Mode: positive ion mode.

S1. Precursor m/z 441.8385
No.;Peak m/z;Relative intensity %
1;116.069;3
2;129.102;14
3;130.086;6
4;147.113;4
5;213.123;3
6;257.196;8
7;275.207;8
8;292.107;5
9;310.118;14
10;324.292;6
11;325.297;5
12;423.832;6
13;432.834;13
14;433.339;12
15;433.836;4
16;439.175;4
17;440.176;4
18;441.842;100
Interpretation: Fragments with one fitting formula: 116.069 C5H10NO2+. No formula scored well. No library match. Observed at 6.8 min.

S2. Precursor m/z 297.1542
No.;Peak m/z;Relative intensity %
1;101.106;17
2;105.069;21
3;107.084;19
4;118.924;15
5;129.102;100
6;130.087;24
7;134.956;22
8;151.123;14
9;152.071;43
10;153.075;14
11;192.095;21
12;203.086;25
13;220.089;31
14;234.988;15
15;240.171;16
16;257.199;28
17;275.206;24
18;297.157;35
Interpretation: Fragments with one fitting formula: 151.123 C9H15N2+, 101.106 C5H13N2+. No formula scored well. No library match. Observed at 7.1 min.

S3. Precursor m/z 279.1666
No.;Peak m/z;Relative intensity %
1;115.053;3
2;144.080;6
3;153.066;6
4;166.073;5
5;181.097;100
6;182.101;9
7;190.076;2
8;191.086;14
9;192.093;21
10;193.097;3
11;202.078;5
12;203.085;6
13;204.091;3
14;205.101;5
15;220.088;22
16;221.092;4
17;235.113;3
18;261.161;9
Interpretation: Formula candidates: C15H23N2O3+, score 0.17. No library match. Observed at 7.2 min.

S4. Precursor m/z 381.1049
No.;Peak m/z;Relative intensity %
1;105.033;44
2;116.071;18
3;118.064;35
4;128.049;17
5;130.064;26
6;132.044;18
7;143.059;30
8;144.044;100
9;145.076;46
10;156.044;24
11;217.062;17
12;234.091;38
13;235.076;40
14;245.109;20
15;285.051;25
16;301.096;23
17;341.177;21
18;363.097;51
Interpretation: Tentative composition C20H17N2O6+. Estimated probability 0.76. Observed at 6.4 min.
Fragment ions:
- m/z 363.097 C20H15N2O5+
- m/z 301.096 C19H13N2O2+
- m/z 245.109 C17H13N2+
- m/z 235.076 C16H11O2+
- m/z 234.091 C16H12NO+
- m/z 217.062 C16H9O+
- m/z 156.044 C10H6NO+
- m/z 145.076 C9H9N2+
- m/z 144.044 C9H6NO+
- m/z 143.059 C9H7N2+
- m/z 132.044 C8H6NO+
- m/z 130.064 C9H8N+
- m/z 128.049 C9H6N+
- m/z 118.064 C8H8N+
- m/z 105.033 C7H5O+

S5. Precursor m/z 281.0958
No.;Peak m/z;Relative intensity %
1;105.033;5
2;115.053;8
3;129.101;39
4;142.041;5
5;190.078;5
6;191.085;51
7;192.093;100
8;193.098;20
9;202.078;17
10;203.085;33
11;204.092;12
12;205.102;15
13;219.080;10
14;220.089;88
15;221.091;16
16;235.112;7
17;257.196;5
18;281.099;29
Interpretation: Reads as calcium adduct ion (CaC14H22OCl+). Estimated probability 0.53. Observed at 6.5 min.

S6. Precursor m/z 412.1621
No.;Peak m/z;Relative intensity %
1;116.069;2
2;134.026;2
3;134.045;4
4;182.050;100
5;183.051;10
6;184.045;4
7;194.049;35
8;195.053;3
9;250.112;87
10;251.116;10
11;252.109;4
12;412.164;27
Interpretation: C17H26N5O5S+; most likely C17H25N5O5S as [M+H]+. No structure assigned. Class: Purine nucleosides. Estimated probability 0.87. Observed at 6.5 min.
Fragment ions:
- m/z 412.164 C17H26N5O5S+ precursor
- m/z 250.112 C11H16N5S+
- m/z 184.045 C5H6N5O3+
Chance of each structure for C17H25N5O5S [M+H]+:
- CSc1nc(NCC=C(C)C)c2ncn(C3OC(CO)C(O)C(O)C3O)c2n1 (in silico), p=21%
- none of these, p=79%

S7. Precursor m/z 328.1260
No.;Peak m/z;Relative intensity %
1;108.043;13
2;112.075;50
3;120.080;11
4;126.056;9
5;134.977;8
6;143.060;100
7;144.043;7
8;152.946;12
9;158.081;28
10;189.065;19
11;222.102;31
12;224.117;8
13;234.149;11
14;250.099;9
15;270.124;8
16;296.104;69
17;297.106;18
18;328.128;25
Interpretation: Formula candidates: C17H18N3O4+, score 0.56. The first would be C17H17N3O4 as [M+H]+. Assuming C17H18N3O4+: assigned ions: 296.104 C16H14N3O3+, 270.124 C15H16N3O2+, 224.117 C14H14N3+, 222.102 C14H12N3+, 189.065 C10H9N2O2+, 158.081 C7H12NO3+, 144.043 C9H6NO+, 143.060 C9H7N2+, 126.056 C6H8NO2+, 112.075 C6H10NO+, 108.043 C6H6NO+. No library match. Observed at 6.8 min.

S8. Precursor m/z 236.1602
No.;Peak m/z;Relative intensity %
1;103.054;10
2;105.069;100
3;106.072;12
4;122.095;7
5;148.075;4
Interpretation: Formula candidates: C14H22NO2+, score 0.59. The first would be C14H21NO2 as [M+H]+. Assuming C14H22NO2+: main product ions: 122.095 C8H12N+, 105.069 C8H9+, 103.054 C8H7+. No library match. Observed at 7.1 min.

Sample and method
Organism or sample type: Photorhabdus or Xenorhabdus
MS platform: impact
Preparation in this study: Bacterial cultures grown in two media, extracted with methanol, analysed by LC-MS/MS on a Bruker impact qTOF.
Method: Bruker impact qTOF LC-MS/MS
Material: bacterial culture extract
Extract: methanol
Dataset: PhotoXeno Thai screen
